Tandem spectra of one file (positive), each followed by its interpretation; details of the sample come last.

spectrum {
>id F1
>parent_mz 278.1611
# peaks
87.032=132
88.039=64 "C3H6NO2+"
98.096=54 "C6H12N+"
124.112=46 "C8H14N+"
128.108=61
132.103=79
140.106=89
145.072=177
158.118=42 "C8H16NO2+"
179.005=43
194.993=53
214.145=377
232.154=194 "C11H22NO4+ (loss of CH2O2)"
239.041=45
242.137=146
260.150=999 "C12H22NO5+ (loss of H2O)"
261.153=110
262.150=47
}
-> Tentative composition C12H24NO6+. This scan alone may not settle the call. Eluted at 1.4 min.
Chance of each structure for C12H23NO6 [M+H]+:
10% O=C(O)CCCCCN1CC(O)C(O)C(O)C1CO
90% other

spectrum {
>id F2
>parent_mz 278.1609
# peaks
86.098=136
87.032=66
97.049=48
128.106=66 "C7H14NO+"
128.988=58
140.108=62 "C8H14NO+"
145.071=68
156.099=58
158.123=49
193.006=53
196.136=65
214.143=381
215.145=123
232.158=113
242.138=283 "C12H20NO4+ (loss of 2 H2O)"
243.145=60
260.151=999 "C12H22NO5+ (loss of H2O)"
261.151=138
}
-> Tentative composition C12H24NO6+. This scan alone may not settle the call. Eluted at 1.4 min.
Chance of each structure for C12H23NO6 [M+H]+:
10% O=C(O)CCCCCN1CC(O)C(O)C(O)C1CO
90% other

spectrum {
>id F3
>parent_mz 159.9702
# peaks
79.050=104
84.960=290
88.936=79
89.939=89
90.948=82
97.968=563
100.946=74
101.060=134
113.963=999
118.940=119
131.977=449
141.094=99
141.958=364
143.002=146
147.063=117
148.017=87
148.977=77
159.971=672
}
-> Likely inorganic or metal-containing ion. Eluted at 1.4 min.

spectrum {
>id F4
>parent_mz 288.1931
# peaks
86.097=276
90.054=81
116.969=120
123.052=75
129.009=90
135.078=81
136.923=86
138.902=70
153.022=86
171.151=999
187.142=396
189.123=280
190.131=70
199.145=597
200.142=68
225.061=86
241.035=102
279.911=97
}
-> Ion C13H26N3O4+, likely [M+H]+ of C13H25N3O4; structure open. Eluted at 1.4 min.

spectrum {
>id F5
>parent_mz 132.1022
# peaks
84.959=145
86.096=999 "C5H12N+ (loss of CH2O2)"
87.099=86
102.966=34
111.044=33
113.062=91
114.047=32
116.967=40
120.025=41
132.102=331 "precursor"
}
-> [M+H]+ of C6H13NO2; a weak lead is Leucine, CC(C)CC(N)C(=O)O or something close to it. This scan alone may not settle the call. Eluted at 1.4 min.
Chance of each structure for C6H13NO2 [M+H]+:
57% Leucine, CC(C)CC(N)C(=O)O
5% Isoleucine, CCC(C)C(N)C(=O)O
38% other

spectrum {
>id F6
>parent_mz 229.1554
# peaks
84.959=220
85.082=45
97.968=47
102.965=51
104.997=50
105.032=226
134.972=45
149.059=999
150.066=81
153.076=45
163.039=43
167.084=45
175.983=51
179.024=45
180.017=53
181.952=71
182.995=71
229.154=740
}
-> Tentative composition C11H21N2O3+. This ion alone may not settle the call. Some main peaks are unassigned, so the spectrum may be mixed. Eluted at 1.4 min.

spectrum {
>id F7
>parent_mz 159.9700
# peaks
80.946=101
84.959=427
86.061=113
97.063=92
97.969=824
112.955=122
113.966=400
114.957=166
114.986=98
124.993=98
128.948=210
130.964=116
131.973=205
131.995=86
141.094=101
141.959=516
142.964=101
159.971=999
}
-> Tentative composition C4H2NO4S+. This scan alone may not settle the call. Eluted at 1.4 min.

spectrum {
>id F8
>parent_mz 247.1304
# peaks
80.013=111 "C4H2NO+"
86.096=544 "C5H12N+"
88.039=202 "C3H6NO2+"
97.967=99
110.025=122 "C5H4NO2+"
114.054=90 "C5H8NO2+"
125.112=73
132.103=999 "C6H14NO2+"
141.099=90
143.120=77
157.100=78
161.018=119
166.086=139 "C9H12NO2+ (loss of CH7NO3)"
187.113=122
201.126=619
212.092=153 "C10H14NO4+ (loss of H2O + NH3)"
229.128=75
247.128=311 "precursor"
}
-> Ion C10H19N2O5+, likely [M+H]+ of C10H18N2O5; structure open. Class: Carboxylic acids and derivatives. Eluted at 1.4 min.
Chance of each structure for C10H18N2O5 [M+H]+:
14% aspartylleucine, CC(C)CC(NC(=O)C(N)CC(=O)O)C(=O)O
5% Asp-Ile, CCC(C)C(NC(=O)C(N)CC(=O)O)C(=O)O
81% other

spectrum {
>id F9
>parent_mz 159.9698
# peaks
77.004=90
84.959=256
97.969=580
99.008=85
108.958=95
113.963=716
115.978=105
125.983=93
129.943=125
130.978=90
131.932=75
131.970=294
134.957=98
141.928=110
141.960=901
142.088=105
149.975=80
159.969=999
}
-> Likely inorganic or metal-containing ion. Eluted at 1.4 min.

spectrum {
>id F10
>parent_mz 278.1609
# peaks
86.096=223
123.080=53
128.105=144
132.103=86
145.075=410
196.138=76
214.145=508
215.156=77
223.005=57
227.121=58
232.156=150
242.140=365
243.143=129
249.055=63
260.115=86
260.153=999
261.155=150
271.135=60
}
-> Tentative composition C12H24NO6+. This scan alone may not settle the call. Eluted at 1.5 min.

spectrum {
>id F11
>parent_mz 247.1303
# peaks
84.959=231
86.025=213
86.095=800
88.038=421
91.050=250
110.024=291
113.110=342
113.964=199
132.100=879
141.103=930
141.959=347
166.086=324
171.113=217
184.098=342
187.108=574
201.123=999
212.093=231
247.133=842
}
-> Losses from the precursor: H2O + NH3 to 212.093, C2H4O2 to 187.108. Small ions: 141.103 C7H13N2O+. Eluted at 1.5 min.

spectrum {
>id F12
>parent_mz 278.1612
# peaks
88.037=53
128.106=55
132.103=81 "C6H14NO2+"
140.067=59
140.106=66
144.102=53 "C7H14NO2+"
145.074=144
156.102=52 "C8H14NO2+"
193.008=66
196.133=117 "C11H18NO2+ (loss of CH6O4)"
214.147=385
215.144=79
232.158=199
242.141=382
243.149=46
260.150=999 "C12H22NO5+ (loss of H2O)"
261.155=103
278.161=43 "precursor"
}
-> Tentative composition C12H24NO6+. This scan alone may not settle the call. Eluted at 1.5 min.
Chance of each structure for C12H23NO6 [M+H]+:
10% O=C(O)CCCCCN1CC(O)C(O)C(O)C1CO
90% other

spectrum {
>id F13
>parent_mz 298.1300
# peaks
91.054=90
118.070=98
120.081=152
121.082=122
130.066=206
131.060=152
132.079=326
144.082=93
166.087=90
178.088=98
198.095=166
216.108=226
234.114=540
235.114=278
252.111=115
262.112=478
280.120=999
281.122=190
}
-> Composition C14H20NO6+; not identified further. This scan alone may not settle the call. Eluted at 1.5 min.

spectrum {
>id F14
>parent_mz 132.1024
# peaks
84.014=38
84.959=37
86.096=999 "C5H12N+ (loss of CH2O2)"
93.021=69
117.091=41
128.999=43
132.101=309 "precursor"
}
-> Ion C6H14NO2+, likely [M+H]+ of C6H13NO2; structure open. Class: Carboxylic acids and derivatives. This scan alone may not settle the call. Eluted at 1.5 min.
Chance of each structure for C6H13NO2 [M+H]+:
15% Leucine, CC(C)CC(N)C(=O)O
4% Isoleucine, CCC(C)C(N)C(=O)O
3% N-Methylvaline, CNC(C(=O)O)C(C)C
78% other

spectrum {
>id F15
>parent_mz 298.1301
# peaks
85.027=55
87.032=66
100.970=50
120.080=116 "C8H10N+"
130.064=201
131.059=138
132.081=180 "C9H10N+"
144.083=76
156.085=99
179.091=48 "C7H15O5+"
198.093=88
216.101=145 "C13H14NO2+ (loss of CH6O4)"
232.098=52 "C13H14NO3+ (loss of CH6O3)"
234.115=582
252.128=116
262.110=345
280.119=999 "C14H18NO5+ (loss of H2O)"
281.121=244
}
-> Composition C14H20NO6+; not identified further. This scan alone may not settle the call. Eluted at 1.5 min.

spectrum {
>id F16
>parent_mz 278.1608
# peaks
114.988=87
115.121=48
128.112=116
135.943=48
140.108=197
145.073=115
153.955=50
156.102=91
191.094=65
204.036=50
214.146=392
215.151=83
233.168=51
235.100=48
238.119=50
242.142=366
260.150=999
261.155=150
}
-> Tentative composition C12H24NO6+. This scan alone may not settle the call. Eluted at 1.5 min.

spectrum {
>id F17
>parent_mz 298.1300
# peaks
87.030=60
118.065=52 "C8H8N+"
120.083=85
130.065=125 "C9H8N+"
131.057=59
132.063=69
132.081=116 "C9H10N+"
156.081=65 "C11H10N+"
166.085=85
174.093=70
186.095=55
216.103=171 "C13H14NO2+ (loss of CH6O4)"
234.114=335
244.097=92 "C14H14NO3+ (loss of 3 H2O)"
252.126=144
262.110=400
280.120=999 "C14H18NO5+ (loss of H2O)"
281.119=157
}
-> Composition C14H20NO6+; not identified further. This scan alone may not settle the call. Eluted at 1.5 min.

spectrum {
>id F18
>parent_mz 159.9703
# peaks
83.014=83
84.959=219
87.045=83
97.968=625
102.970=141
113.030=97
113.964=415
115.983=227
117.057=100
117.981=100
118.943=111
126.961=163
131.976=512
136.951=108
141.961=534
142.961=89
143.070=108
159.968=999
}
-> Likely inorganic or metal-containing ion. Eluted at 1.5 min.

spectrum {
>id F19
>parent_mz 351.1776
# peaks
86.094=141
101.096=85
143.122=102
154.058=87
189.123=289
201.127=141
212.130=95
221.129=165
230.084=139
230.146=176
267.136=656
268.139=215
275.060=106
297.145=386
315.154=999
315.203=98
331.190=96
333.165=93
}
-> Tentative composition C14H27N2O8+. This scan alone may not settle the call. Eluted at 1.5 min.

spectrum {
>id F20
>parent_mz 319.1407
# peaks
84.045=145 "C4H6NO+"
86.096=682 "C5H12N+"
95.086=100 "C7H11+"
97.989=100
130.072=95
132.080=500 "C9H10N+"
141.056=150 "C7H9O3+"
146.998=100
159.092=999 "C10H11N2+"
168.075=105
170.061=448
171.149=150
185.166=391
203.107=126 "C13H15O2+"
267.131=93
285.085=203
302.110=336
317.197=102
}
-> Ion C15H19N4O4+, likely [M+H]+ of C15H18N4O4; structure open. Eluted at 1.5 min.
Chance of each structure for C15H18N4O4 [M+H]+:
38% Trp-Asn, NC(=O)CC(NC(=O)C(N)Cc1c[nH]c2ccccc12)C(=O)O
6% NCC(=O)NC(Cc1c[nH]c2ccccc12)C(=O)NCC(=O)O
5% NC(Cc1c[nH]c2ccccc12)C(=O)NCC(=O)NCC(=O)O
51% other

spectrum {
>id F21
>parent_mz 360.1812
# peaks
86.096=201 "C5H12N+"
96.053=99
105.035=327
106.035=167
130.050=83 "C5H8NO3+"
143.121=81
163.076=999 "C10H11O2+"
165.064=120
168.097=129
171.107=97
183.920=83
204.083=90
271.050=86
271.072=79
295.164=140
318.947=88
343.156=81 "C20H23O5+ (loss of NH3)"
343.190=124
}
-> Composition C20H26NO5+; not identified further. Eluted at 1.6 min.
Chance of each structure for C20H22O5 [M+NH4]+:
20% Di(propylene glycol) dibenzoate, CC(COCC(C)OC(=O)c1ccccc1)OC(=O)c1ccccc1
15% 2-(2-benzoyloxypropoxy)propyl benzoate, CC(COC(=O)c1ccccc1)OCC(C)OC(=O)c1ccccc1
65% other

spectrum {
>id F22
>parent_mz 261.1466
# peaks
83.060=58 "C4H7N2+"
84.044=420 "C4H6NO+"
86.096=510 "C5H12N+"
101.072=82 "C4H9N2O+"
102.056=166
132.103=517 "C6H14NO2+"
143.118=121 "C7H15N2O+"
144.114=51
149.011=53
197.129=709 "C10H17N2O2+ (loss of CH2O2 + H2O)"
198.113=52 "C10H16NO3+ (loss of CH5NO2)"
214.140=84
217.013=63
225.125=143
242.149=453
243.136=999
244.141=350
261.150=126
}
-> Ion C11H21N2O5+, likely [M+H]+ of C11H20N2O5; structure open. Class: Carboxylic acids and derivatives. Eluted at 1.6 min.
Chance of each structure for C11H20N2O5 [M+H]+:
43% glutamylisoleucine, CCC(C)C(NC(=O)C(N)CCC(=O)O)C(=O)O
3% Glu-Leu, CC(C)CC(NC(=O)C(N)CCC(=O)O)C(=O)O
3% gamma-Glu-Ile, CCC(C)C(NC(=O)CCC(N)C(=O)O)C(=O)O
51% other

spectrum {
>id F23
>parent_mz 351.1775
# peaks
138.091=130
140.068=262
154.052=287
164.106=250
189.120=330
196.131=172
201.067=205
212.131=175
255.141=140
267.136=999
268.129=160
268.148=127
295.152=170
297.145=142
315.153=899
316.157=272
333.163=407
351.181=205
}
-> Tentative composition C14H27N2O8+. Eluted at 1.6 min.

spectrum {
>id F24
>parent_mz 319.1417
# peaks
86.095=211
117.057=165 "C8H7N+•"
130.068=180
132.007=148
132.081=460 "C9H10N+"
143.117=148 "C7H15N2O+"
159.093=999 "C10H11N2+"
168.146=148
170.061=599 "C11H8NO+"
171.150=156
173.132=206 "C13H17+"
185.162=252
204.102=194 "C12H14NO2+"
205.081=139
267.131=180
285.089=232
302.117=232
317.228=133
}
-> Tentative composition C15H19N4O4+. Eluted at 1.6 min.
Chance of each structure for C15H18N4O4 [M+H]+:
21% Trp-Asn, NC(=O)CC(NC(=O)C(N)Cc1c[nH]c2ccccc12)C(=O)O
13% NC(Cc1c[nH]c2ccccc12)C(=O)NCC(=O)NCC(=O)O
5% NCC(=O)NC(Cc1c[nH]c2ccccc12)C(=O)NCC(=O)O
61% other

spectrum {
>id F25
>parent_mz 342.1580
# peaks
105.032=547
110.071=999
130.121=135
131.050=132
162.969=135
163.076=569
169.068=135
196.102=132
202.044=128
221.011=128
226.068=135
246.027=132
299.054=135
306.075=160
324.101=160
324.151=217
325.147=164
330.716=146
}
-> Small ions: 110.071 C5H8N3+. Commonly read as 110.071 (histidine immonium), though other structures fit. Eluted at 1.6 min.

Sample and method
Sample origin: Homo sapiens
Mass spectrometer: maXis
Clinical group: rotavirus vaccine responder
Material: stool
Treatment: antibiotic use: <6 months
Extract: 90% ethanol
Cesarean delivery: No
Data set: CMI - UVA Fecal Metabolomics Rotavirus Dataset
Keywords: CMI, GNPS, Fecal, Metabolomics
Accession: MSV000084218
